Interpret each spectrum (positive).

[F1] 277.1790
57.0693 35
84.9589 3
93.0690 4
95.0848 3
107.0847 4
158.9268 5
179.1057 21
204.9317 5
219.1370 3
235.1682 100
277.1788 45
Tentatively (2,6-ditert-butyl-4-formylphenyl) acetate, CC(=O)Oc1c(C(C)(C)C)cc(C=O)cc1C(C)(C)C or a related isomer (C17H24O3, [M+H]+). Estimated probability 0.50. Eluted at 1262 s.
Peak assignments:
  277.1788 = C17H25O3+ (precursor)
  235.1682 = C15H23O2+ (C2H2O lost)
  179.1057 = C11H15O2+ (C6H10O lost)
  57.0693 = C4H9+
Candidates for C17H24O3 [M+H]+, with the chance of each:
  0.21 (2,6-ditert-butyl-4-formylphenyl) acetate, CC(=O)Oc1c(C(C)(C)C)cc(C=O)cc1C(C)(C)C
  0.05 (2,4-ditert-butyl-6-formylphenyl) acetate, CC(=O)Oc1c(C=O)cc(C(C)(C)C)cc1C(C)(C)C
  0.03 (3,6-ditert-butyl-2-formylphenyl) acetate, CC(=O)Oc1c(C(C)(C)C)ccc(C(C)(C)C)c1C=O
  0.03 CC(=O)OC=C1C=C(C(C)(C)C)C(=O)C(C(C)(C)C)=C1
  0.68 other

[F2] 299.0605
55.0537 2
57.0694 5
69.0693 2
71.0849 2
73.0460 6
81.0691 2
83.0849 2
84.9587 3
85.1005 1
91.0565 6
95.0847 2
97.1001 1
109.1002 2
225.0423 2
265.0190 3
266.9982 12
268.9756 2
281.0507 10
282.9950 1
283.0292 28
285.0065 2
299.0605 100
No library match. No confident formula. Low-mass fragments fit 95.0847 C7H11+, 85.1005 C6H13+, 83.0849 C6H11+, 81.0691 C6H9+, 71.0849 C5H11+, 69.0693 C5H9+, 57.0694 C4H9+, 55.0537 C4H7+. Eluted at 1262 s.

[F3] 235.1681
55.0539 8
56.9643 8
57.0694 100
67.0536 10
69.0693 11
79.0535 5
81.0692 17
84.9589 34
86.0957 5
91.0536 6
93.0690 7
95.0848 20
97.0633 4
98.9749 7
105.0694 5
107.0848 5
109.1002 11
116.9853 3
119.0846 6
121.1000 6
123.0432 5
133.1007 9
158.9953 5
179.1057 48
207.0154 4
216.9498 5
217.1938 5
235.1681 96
Tentatively 3,5-Ditert-butyl-4-hydroxybenzaldehyde, CC(C)(C)c1cc(C=O)cc(C(C)(C)C)c1O or a related isomer (C15H22O2, [M+H]+). Estimated probability 0.54. Eluted at 1262 s.
Peak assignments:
  235.1681 = C15H23O2+ (precursor)
  179.1057 = C11H15O2+ (C4H8 lost)
  133.1007 = C10H13+
  123.0432 = C7H7O2+
  121.1000 = C9H13+
  119.0846 = C9H11+
  109.1002 = C8H13+
  107.0848 = C8H11+
  105.0694 = C8H9+
  97.0633 = C6H9O+
  95.0848 = C7H11+
  93.0690 = C7H9+
  91.0536 = C7H7+
  81.0692 = C6H9+
  79.0535 = C6H7+
  69.0693 = C5H9+
  67.0536 = C5H7+
  57.0694 = C4H9+
  55.0539 = C4H7+
Candidates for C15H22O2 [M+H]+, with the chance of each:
  0.27 3,5-Ditert-butyl-4-hydroxybenzaldehyde, CC(C)(C)c1cc(C=O)cc(C(C)(C)C)c1O
  0.12 3,5-Di-tert-butylsalicylaldehyde, CC(C)(C)c1cc(C=O)c(O)c(C(C)(C)C)c1
  0.61 other

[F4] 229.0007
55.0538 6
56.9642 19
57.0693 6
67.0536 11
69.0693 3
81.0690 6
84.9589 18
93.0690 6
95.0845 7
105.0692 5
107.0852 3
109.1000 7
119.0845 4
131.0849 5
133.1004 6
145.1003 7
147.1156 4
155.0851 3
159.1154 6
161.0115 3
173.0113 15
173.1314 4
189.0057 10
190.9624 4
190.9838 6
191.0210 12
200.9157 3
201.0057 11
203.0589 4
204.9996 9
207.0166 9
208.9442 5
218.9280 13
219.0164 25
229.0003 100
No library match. No confident formula. Neutral losses: CO to 201.0057. Eluted at 1263 s.

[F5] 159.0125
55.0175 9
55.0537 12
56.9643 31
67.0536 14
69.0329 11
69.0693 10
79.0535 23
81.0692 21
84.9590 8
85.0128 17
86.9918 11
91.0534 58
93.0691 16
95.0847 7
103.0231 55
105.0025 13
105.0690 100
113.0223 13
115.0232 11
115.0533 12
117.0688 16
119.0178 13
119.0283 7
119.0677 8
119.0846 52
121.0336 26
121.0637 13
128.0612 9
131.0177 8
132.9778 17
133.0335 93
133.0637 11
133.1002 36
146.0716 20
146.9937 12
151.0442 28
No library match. No confident formula. Neutral losses: CO2 to 115.0232, C2H2O3 to 85.0128. Low-mass fragments fit 55.0537 C4H7+, 55.0175 C3H3O+. Eluted at 1263 s.

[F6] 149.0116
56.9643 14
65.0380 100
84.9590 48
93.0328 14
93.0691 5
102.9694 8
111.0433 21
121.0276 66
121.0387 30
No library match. No confident formula. Eluted at 1263 s.

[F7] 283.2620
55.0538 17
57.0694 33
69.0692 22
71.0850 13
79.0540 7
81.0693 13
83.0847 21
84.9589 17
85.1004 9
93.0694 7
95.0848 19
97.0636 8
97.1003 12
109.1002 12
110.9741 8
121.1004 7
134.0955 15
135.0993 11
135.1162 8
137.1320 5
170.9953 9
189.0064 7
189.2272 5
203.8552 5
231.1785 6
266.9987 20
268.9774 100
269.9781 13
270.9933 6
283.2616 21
Ion formula C18H35O2+; adduct and structure open. Eluted at 1263 s.

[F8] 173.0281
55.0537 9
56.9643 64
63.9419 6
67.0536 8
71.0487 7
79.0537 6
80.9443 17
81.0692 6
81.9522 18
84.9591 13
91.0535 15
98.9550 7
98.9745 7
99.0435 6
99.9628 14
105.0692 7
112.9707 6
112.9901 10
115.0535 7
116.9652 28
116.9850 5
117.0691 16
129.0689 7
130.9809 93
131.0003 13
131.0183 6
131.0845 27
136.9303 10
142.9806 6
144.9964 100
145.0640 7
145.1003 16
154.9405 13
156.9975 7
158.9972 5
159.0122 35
Likely inorganic or metal-containing ion. This scan alone may not settle the call. Estimated probability 0.78. Eluted at 1263 s.

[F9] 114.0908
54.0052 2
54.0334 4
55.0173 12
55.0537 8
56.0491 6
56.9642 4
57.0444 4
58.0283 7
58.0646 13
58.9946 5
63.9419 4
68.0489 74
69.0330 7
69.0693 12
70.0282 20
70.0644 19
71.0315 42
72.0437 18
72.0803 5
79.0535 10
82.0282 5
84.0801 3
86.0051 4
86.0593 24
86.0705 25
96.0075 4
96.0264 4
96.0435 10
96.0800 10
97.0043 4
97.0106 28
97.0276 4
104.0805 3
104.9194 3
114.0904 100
Ion C6H12NO+, likely [M+H]+ of C6H11NO; structure open. Estimated probability 0.70. Eluted at 1264 s.
Peak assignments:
  114.0904 = C6H12NO+ (precursor)
  96.0800 = C6H10N+ (H2O lost)
  86.0593 = C4H8NO+ (C2H4 lost)
  79.0535 = C6H7+ (H2O + NH3 lost)
  72.0803 = C4H10N+ (C2H2O lost)
  72.0437 = C3H6NO+ (C3H6 lost)
  70.0644 = C4H8N+ (C2H4O lost)
  70.0282 = C3H4NO+ (C3H8 lost)
  69.0693 = C5H9+ (CH3NO lost)
  69.0330 = C4H5O+ (C2H7N lost)
  68.0489 = C4H6N+ (C2H6O lost)
  58.0646 = C3H8N+ (C3H4O lost)
  58.0283 = C2H4NO+ (C4H8 lost)
  56.0491 = C3H6N+ (C3H6O lost)
  55.0537 = C4H7+ (C2H5NO lost)
  55.0173 = C3H3O+ (C3H9N lost)
  54.0334 = C3H4N+ (C3H8O lost)
Candidates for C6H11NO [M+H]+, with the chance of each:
  0.32 Caprolactam, OC1=NCCCCC1
  0.05 2-imino-4-methylpentanal, CC(C)CC(=N)C=O
  0.05 2-iminohexanal, CCCCC(=N)C=O
  0.58 other

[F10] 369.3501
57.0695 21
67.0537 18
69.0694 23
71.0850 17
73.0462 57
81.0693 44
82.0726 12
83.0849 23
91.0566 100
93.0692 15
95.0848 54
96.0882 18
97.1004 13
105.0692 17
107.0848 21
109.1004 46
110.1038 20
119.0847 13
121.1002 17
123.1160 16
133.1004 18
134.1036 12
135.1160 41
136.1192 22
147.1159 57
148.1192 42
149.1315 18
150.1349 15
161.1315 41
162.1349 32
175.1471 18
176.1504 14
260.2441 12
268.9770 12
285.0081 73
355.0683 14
Ion formula C27H45+; adduct and structure open. This scan alone may not settle the call. Estimated probability 0.98. Eluted at 1264 s.
Peak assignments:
  175.1471 = C13H19+
  161.1315 = C12H17+
  149.1315 = C11H17+
  147.1159 = C11H15+
  135.1160 = C10H15+
  133.1004 = C10H13+
  123.1160 = C9H15+
  121.1002 = C9H13+
  119.0847 = C9H11+
  109.1004 = C8H13+
  107.0848 = C8H11+
  105.0692 = C8H9+
  97.1004 = C7H13+
  95.0848 = C7H11+
  93.0692 = C7H9+
  83.0849 = C6H11+
  81.0693 = C6H9+
  71.0850 = C5H11+
  69.0694 = C5H9+
  67.0537 = C5H7+
  57.0695 = C4H9+
Candidates, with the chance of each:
  0.16 Cholestan-3-One, CC(C)CCCC(C)C1CCC2C3CCC4CC(=O)CCC4(C)C3CCC12C as [M+H-H2O]+
  0.06 5-beta-cholestan-3-beta,6-beta-diol, CC(C)CCCC(C)C1CCC2C3CC(O)C4CC(O)CCC4(C)C3CCC12C as [M+H-2H2O]+
  0.06 5beta-cholestane-3alpha,7alpha-diol, CC(C)CCCC(C)C1CCC2C3C(O)CC4CC(O)CCC4(C)C3CCC12C as [M+H-2H2O]+
  0.05 5alpha-Hydroxycholesterol, CC(C)CCCC(C)C1CCC2C3CCC4(O)CC(O)CCC4(C)C3CCC12C as [M+H-2H2O]+
  0.05 CC(C)CCCC(C)C1CCC2C3CCC4CC(O)CC(O)C4(C)C3CCC12C as [M+H-2H2O]+
  0.62 other

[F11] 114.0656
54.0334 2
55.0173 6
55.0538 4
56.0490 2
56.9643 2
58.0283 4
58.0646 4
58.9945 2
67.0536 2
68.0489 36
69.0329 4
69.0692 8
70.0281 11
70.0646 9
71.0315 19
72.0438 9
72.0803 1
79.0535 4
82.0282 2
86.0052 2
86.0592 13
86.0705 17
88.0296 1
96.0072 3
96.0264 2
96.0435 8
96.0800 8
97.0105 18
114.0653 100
Ion C4H8N3O+, likely [M+H]+ of C4H7N3O; structure open. Eluted at 1265 s.

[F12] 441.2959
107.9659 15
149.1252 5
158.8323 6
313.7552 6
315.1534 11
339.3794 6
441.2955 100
Best ion formula, uncertain: C26H42NaO4+. Eluted at 1265 s.

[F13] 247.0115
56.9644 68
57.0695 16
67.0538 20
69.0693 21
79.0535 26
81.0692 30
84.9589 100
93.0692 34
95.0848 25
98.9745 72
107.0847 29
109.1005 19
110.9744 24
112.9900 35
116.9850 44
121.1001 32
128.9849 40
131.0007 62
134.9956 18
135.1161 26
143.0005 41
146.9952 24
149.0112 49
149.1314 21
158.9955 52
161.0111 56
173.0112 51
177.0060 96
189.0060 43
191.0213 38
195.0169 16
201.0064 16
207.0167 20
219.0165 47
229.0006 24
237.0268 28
Likely calcium adduct ion: CaC7H11O7+. Estimated probability 0.58. Eluted at 1266 s.

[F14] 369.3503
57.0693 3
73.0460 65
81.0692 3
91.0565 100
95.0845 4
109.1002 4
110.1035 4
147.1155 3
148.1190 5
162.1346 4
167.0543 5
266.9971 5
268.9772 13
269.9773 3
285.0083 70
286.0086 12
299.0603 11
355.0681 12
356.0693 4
Likely siloxane background ion. Estimated probability 0.95. Eluted at 1266 s.

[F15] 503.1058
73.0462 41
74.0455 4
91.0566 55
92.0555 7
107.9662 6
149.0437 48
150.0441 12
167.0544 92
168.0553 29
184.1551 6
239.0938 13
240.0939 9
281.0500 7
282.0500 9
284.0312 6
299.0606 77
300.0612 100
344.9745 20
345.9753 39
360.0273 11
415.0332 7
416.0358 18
Likely siloxane background ion. Estimated probability 0.95. Eluted at 1266 s.

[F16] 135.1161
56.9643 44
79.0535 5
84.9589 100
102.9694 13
Best ion formula, uncertain: C10H15+. Another ion of the same compound would help confirm this. Much of the strong signal is not assigned to this ion. Eluted at 1266 s.

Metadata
Acquired on: Orbitrap Fusion Lumos
Run type: blank
Method: C18 HSS T3, positive mode
Title: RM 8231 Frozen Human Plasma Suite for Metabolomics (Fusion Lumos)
